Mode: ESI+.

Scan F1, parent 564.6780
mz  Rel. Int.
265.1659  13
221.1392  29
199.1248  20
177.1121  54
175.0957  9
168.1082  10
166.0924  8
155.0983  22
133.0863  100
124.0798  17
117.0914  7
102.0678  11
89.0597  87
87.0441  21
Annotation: Small ions: 117.0914 C6H13O2+, 89.0597 C4H9O2+, 87.0441 C4H7O2+. Often a marker: 89.0597 (polyethylene glycol unit); isomers are possible. Formula: undetermined. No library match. Retention 235 s.

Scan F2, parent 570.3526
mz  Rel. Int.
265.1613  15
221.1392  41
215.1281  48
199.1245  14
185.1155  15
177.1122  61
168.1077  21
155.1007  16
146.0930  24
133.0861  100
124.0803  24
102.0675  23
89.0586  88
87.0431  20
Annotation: Small ions: 89.0586 C4H9O2+, 87.0431 C4H7O2+. Often a marker: 89.0586 (polyethylene glycol unit); isomers are possible. Formula: undetermined. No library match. Retention 236 s.

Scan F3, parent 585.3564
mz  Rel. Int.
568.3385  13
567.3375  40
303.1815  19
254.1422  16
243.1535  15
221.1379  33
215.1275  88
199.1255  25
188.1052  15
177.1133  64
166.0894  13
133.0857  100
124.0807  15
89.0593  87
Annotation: Small ions: 89.0593 C4H9O2+. Often a marker: 89.0593 (polyethylene glycol unit); isomers are possible. Formula: undetermined. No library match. Retention 236 s.

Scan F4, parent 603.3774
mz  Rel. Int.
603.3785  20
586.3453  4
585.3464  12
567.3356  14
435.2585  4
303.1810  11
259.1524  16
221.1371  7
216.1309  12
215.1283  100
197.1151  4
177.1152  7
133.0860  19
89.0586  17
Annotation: Small ions: 89.0586 C4H9O2+. Often a marker: 89.0586 (polyethylene glycol unit); isomers are possible. Formula: undetermined. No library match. Retention 237 s.

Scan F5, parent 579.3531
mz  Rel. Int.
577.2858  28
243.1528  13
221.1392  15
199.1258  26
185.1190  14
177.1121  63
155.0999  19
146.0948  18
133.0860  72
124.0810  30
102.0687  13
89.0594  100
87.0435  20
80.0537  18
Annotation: Best ion formula, uncertain: C32H51O9+. A better scan would help confirm this. Retention 237 s.
Peaks: m/z 87.0435 C4H7O2+

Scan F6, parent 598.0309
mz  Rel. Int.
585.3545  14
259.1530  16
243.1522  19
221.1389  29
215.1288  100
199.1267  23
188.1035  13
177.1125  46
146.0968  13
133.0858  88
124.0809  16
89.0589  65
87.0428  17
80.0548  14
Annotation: Small ions: 146.0968 C10H12N+, 89.0589 C4H9O2+. Often a marker: 89.0589 (polyethylene glycol unit); isomers are possible. Formula: undetermined. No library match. Retention 237 s.

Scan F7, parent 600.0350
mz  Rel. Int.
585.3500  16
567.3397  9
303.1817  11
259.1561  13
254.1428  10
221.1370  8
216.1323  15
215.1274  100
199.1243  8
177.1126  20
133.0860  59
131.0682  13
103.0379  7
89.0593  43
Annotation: Small ions: 103.0379 C4H7O3+, 89.0593 C4H9O2+. Often a marker: 89.0593 (polyethylene glycol unit); isomers are possible. Formula: undetermined. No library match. Retention 238 s.

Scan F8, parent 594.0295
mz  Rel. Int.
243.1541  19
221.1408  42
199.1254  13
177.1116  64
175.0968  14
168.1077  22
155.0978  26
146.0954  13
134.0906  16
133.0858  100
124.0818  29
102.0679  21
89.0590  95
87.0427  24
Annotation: Small ions: 146.0954 C10H12N+, 89.0590 C4H9O2+. Often a marker: 89.0590 (polyethylene glycol unit); isomers are possible. Formula: undetermined. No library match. Retention 238 s.

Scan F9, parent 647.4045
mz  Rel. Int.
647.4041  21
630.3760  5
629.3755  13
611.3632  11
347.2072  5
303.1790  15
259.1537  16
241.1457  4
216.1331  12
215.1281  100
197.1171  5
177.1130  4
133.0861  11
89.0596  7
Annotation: Small ions: 89.0596 C4H9O2+. Formula: undetermined. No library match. Retention 238 s.

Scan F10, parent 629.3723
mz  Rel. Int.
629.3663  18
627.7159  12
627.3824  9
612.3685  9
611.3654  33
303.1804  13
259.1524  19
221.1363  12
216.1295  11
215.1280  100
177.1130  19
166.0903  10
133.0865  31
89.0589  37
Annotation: Ion C29H57O14+, likely [M+H]+ of C29H56O14; structure open. Retention 238 s.
Candidates for C29H56O14 [M+H]+, with the chance of each: 9% O=C(O)CCCCCCCC(=O)OCCOCCOCCOCCOCCOCCOCCOCCOCCOCCO (in silico) | 4% C#CCOCCOCCOCCOCCOCCOCCOCCOCCOCCOCCOCCOCCOCCO | 87% other
Peaks: m/z 629.3663 precursor | m/z 611.3654 C29H55O13+ (H2O lost) | m/z 303.1804 C15H27O6+ | m/z 259.1524 C13H23O5+ | m/z 215.1280 C11H19O4+ | m/z 89.0589 C4H9O2+

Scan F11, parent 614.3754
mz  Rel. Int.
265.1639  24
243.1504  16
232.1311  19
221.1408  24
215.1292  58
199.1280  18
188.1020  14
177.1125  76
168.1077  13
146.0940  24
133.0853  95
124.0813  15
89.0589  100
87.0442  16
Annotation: Best ion formula, uncertain: C28H56NO13+. A better scan would help confirm this. Retention 238 s.
Peaks: m/z 265.1639 C12H25O6+ | m/z 221.1408 C13H19NO2+• | m/z 215.1292 C14H17NO+• | m/z 89.0589 C4H9O2+ | m/z 87.0442 C4H7O2+

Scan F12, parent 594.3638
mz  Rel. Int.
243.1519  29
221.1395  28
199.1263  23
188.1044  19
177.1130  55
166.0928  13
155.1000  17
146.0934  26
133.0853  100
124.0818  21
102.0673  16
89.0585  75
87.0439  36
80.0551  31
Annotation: Small ions: 89.0585 C4H9O2+, 87.0439 C4H7O2+. Often a marker: 89.0585 (polyethylene glycol unit); isomers are possible. Formula: undetermined. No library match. Retention 238 s.

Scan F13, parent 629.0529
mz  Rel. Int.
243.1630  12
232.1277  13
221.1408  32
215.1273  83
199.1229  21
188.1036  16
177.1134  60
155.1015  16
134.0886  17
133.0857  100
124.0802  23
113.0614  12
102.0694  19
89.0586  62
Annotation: Small ions: 89.0586 C4H9O2+. Often a marker: 89.0586 (polyethylene glycol unit); isomers are possible. Formula: undetermined. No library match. Retention 240 s.

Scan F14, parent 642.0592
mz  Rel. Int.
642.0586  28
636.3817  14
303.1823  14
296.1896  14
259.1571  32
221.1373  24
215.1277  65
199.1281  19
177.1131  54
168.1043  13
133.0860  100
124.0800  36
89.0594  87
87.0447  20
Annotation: Small ions: 89.0594 C4H9O2+, 87.0447 C4H7O2+. Often a marker: 89.0594 (polyethylene glycol unit); isomers are possible. Formula: undetermined. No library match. Retention 240 s.

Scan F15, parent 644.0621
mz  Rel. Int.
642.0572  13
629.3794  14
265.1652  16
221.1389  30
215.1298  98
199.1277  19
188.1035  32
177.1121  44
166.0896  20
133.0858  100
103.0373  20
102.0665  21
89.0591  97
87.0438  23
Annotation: Small ions: 89.0591 C4H9O2+, 87.0438 C4H7O2+. Often a marker: 89.0591 (polyethylene glycol unit); isomers are possible. Formula: undetermined. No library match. Retention 241 s.

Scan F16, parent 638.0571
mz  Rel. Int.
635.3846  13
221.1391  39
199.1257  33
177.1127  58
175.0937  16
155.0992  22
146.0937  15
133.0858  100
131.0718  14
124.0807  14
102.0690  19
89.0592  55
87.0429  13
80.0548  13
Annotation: Small ions: 89.0592 C4H9O2+, 87.0429 C4H7O2+. Often a marker: 89.0592 (polyethylene glycol unit); isomers are possible. Formula: undetermined. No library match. Retention 241 s.

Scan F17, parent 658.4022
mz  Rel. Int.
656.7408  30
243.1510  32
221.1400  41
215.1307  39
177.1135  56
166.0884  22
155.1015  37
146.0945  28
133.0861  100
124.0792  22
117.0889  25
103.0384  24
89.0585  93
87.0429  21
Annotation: Best ion formula, uncertain: C30H60NO14+. Retention 242 s.

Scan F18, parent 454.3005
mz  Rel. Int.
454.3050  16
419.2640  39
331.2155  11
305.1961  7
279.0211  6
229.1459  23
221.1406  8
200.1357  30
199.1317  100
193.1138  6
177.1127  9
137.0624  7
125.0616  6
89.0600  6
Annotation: Mass differences fit H2O + NH3 to 419.2640. Small ions: 89.0600 C4H9O2+. Formula: undetermined. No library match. Retention 243 s.

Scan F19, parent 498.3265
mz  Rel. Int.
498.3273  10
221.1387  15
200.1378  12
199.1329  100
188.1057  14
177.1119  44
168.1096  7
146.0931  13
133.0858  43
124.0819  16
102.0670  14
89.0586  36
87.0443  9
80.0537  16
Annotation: Best ion formula, uncertain: C23H48NO10+. A better scan would help confirm this. Retention 243 s.
Peaks: m/z 498.3273 precursor | m/z 221.1387 C10H21O5+ | m/z 199.1329 C11H19O3+ | m/z 188.1057 C12H14NO+ | m/z 89.0586 C4H9O2+ | m/z 87.0443 C4H7O2+

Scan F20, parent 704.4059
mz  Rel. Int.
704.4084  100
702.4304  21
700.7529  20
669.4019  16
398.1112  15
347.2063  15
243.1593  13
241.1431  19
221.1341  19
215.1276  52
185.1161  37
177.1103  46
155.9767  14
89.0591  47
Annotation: Small ions: 89.0591 C4H9O2+. Often a marker: 89.0591 (polyethylene glycol unit); isomers are possible. Formula: undetermined. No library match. Retention 243 s.

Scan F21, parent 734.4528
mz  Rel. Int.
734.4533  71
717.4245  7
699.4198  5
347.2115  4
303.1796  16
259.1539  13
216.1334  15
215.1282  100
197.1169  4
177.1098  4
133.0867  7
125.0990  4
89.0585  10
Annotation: Ion C33H68NO16+, likely [M+NH4]+ of C33H64O16; structure open. Retention 243 s.
Peaks: m/z 734.4533 precursor | m/z 717.4245 C33H65O16+ (NH3 lost) | m/z 303.1796 C15H27O6+ | m/z 259.1539 C13H23O5+ | m/z 215.1282 C11H19O4+ | m/z 197.1169 C11H17O3+ | m/z 89.0585 C4H9O2+

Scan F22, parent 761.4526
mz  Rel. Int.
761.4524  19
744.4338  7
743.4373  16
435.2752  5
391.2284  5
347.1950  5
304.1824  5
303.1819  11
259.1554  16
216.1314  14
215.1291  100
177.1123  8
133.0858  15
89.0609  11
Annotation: Ion formula C35H69O17+; adduct and structure open. A better scan would help confirm this. Retention 243 s.

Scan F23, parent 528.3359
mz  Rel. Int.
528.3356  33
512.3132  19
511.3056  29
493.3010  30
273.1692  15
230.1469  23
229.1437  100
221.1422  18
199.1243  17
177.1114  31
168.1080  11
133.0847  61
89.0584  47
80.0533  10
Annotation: Best ion formula, uncertain: C24H50NO11+. A better scan would help confirm this. Retention 245 s.
Peaks: m/z 528.3356 precursor | m/z 493.3010 C24H45O10+ (H2O + NH3 lost) | m/z 273.1692 C14H25O5+ | m/z 229.1437 C12H21O4+

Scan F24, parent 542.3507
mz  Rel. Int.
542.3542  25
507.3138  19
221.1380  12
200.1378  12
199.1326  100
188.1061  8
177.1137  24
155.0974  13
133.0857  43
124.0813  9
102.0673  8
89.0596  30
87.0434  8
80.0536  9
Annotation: Best ion formula, uncertain: C25H52NO11+. Retention 245 s.
Peaks: m/z 542.3542 precursor | m/z 507.3138 C25H47O10+ (H2O + NH3 lost) | m/z 221.1380 C10H21O5+ | m/z 199.1326 C11H19O3+ | m/z 188.1061 C12H14NO+ | m/z 89.0596 C4H9O2+ | m/z 87.0434 C4H7O2+

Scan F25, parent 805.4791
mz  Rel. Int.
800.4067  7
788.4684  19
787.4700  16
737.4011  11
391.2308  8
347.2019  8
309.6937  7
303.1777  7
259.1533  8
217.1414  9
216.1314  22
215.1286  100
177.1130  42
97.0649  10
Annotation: Best ion formula, uncertain: C37H73O18+. This ion alone may not settle the call. Retention 246 s.
Peaks: m/z 787.4700 C37H71O17+ (H2O lost) | m/z 391.2308 C19H35O8+ | m/z 347.2019 C24H27O2+ | m/z 303.1777 C15H27O6+ | m/z 259.1533 C13H23O5+ | m/z 215.1286 C11H19O4+ | m/z 97.0649 C6H9O+

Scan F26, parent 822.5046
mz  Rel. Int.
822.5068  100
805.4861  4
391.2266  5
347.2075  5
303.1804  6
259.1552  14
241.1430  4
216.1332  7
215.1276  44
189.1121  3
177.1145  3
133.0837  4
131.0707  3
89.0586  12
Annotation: Ion C37H76NO18+, likely [M+NH4]+ of C37H72O18; structure open. Retention 247 s.
Candidates for C37H72O18 [M+NH4]+, with the chance of each: 19% O=C(O)CCCCCCCC(=O)OCCOCCOCCOCCOCCOCCOCCOCCOCCOCCOCCOCCOCCOCCO (in silico) | 81% other
Peaks: m/z 822.5068 precursor | m/z 391.2266 C26H31O3+ | m/z 347.2075 C17H31O7+ | m/z 303.1804 C15H27O6+ | m/z 259.1552 C13H23O5+ | m/z 241.1430 C13H21O4+ | m/z 215.1276 C11H19O4+ | m/z 189.1121 C9H17O4+ | m/z 131.0707 C6H11O3+ | m/z 89.0586 C4H9O2+

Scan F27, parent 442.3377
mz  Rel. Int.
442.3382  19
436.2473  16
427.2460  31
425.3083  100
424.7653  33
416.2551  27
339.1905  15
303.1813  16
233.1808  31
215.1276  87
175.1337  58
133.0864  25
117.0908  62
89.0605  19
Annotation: [M+NH4]+ of C21H44O8; a weak lead is PPG (7), CC(O)COC(C)COC(C)COC(C)COC(C)COC(C)COC(C)CO or something close to it. A better scan would help confirm this. Retention 247 s.
Candidates for C21H44O8 [M+NH4]+, with the chance of each: 32% PPG (7), CC(O)COC(C)COC(C)COC(C)COC(C)COC(C)COC(C)CO | 68% other
Peaks: m/z 442.3382 precursor | m/z 425.3083 C21H45O8+ (NH3 lost) | m/z 215.1276 C11H19O4+ | m/z 117.0908 C6H13O2+ | m/z 89.0605 C4H9O2+

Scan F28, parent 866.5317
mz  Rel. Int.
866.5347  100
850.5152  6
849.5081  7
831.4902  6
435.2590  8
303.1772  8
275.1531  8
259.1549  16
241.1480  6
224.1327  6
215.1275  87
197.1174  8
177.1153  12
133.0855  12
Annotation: Ion C39H80NO19+, likely [M+NH4]+ of C39H76O19; structure open. A better scan would help confirm this. Retention 249 s.
Candidates for C39H76O19 [M+NH4]+, with the chance of each: 17% O=C(O)CCCCCCCC(=O)OCCOCCOCCOCCOCCOCCOCCOCCOCCOCCOCCOCCOCCOCCOCCO (in silico) | 83% other
Peaks: m/z 866.5347 precursor | m/z 849.5081 C39H77O19+ (NH3 lost) | m/z 831.4902 C39H75O18+ (H2O + NH3 lost) | m/z 435.2590 C21H39O9+ | m/z 259.1549 C13H23O5+ | m/z 215.1275 C11H19O4+ | m/z 197.1174 C11H17O3+

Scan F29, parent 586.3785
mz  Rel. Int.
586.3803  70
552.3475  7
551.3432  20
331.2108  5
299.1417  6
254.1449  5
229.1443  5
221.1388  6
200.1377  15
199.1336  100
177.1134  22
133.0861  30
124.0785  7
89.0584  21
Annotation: Best ion formula, uncertain: C27H56NO12+. A better scan would help confirm this. Retention 249 s.
Peaks: m/z 586.3803 precursor | m/z 551.3432 C27H51O11+ (H2O + NH3 lost) | m/z 299.1417 C22H19O+ | m/z 229.1443 C12H21O4+ | m/z 221.1388 C10H21O5+ | m/z 199.1336 C11H19O3+

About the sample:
Sample origin: Homo sapiens
Acquired on: maXis
Study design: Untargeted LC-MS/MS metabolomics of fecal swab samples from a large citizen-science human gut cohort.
Material: feces
Extract: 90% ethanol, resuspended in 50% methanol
Study: AmericanGut3K dataset
